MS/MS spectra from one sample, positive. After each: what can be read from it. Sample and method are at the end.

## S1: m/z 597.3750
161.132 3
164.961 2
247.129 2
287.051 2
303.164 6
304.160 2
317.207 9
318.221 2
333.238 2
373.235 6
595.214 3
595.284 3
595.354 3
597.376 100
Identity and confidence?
Tentative composition C34H54NaO7+. A better scan would help confirm this. Elutes at 9.0 min.

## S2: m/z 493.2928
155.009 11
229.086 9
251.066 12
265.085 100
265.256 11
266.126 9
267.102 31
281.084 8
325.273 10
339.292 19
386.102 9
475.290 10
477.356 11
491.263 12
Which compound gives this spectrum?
Tentative composition C29H42NaO5+. Elutes at 7.8 min.

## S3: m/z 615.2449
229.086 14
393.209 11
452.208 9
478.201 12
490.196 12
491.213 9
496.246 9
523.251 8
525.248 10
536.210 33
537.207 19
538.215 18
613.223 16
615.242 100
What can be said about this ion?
Tentative composition C33H35N4O8+. (p = 0.59). Elutes at 7.1 min.
Fragment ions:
229.086: C14H13O3+
452.208: C26H30NO6+ (loss of C7H5N3O2)
478.201: C31H28NO4+ (loss of C2H7N3O4)
490.196: C27H28N3O6+ (loss of C6H7NO2)
525.248: C31H33N4O4+ (loss of C2H2O4)
615.242: C33H35N4O8+ (precursor)
Chance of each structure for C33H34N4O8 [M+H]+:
CCC1(O)c2cc3[nH]c4c(c5[nH]c(cc6nc(cc(n2)C1(C)O)C(C=O)=C6C)C(C)C5CCC(=O)OC)C(=O)OC(=O)c4c3C: 0.15
none of these: 0.85

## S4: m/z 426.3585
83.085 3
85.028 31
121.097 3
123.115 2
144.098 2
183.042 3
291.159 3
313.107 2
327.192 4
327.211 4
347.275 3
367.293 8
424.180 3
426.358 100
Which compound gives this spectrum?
Tentative composition C25H48NO4+. (p = 0.59). Elutes at 7.8 min.
Fragment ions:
83.085: C6H11+
85.028: C4H5O2+
426.358: C25H48NO4+ (precursor)

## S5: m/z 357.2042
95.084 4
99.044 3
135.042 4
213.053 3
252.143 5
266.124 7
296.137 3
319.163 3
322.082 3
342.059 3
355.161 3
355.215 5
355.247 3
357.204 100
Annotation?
Tentative composition C20H30NaO4+. Another ion of the same compound would help confirm this. Elutes at 7.9 min.

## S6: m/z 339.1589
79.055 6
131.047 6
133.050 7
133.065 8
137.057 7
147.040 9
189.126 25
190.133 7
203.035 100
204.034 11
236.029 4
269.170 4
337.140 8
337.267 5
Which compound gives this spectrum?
C21H23O4+; most likely C21H22O4 as [M+H]+. No structure assigned. Elutes at 8.6 min.

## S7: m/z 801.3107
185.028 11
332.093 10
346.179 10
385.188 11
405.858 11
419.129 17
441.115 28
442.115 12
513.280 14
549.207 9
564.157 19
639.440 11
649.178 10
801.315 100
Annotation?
No annotation. Elutes at 7.4 min.

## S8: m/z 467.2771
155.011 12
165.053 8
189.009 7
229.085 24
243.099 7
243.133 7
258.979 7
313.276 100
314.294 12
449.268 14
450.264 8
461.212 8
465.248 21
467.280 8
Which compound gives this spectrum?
Tentative composition C22H44O8P+. Another ion of the same compound would help confirm this. Elutes at 7.5 min.

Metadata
Source: Citrus sinensis
Instrument: maXis 4G
Preparation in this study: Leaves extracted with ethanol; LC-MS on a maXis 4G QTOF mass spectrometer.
Extract: ethanol
Method: maXis 4G LC-MS
Material: leaf
Project: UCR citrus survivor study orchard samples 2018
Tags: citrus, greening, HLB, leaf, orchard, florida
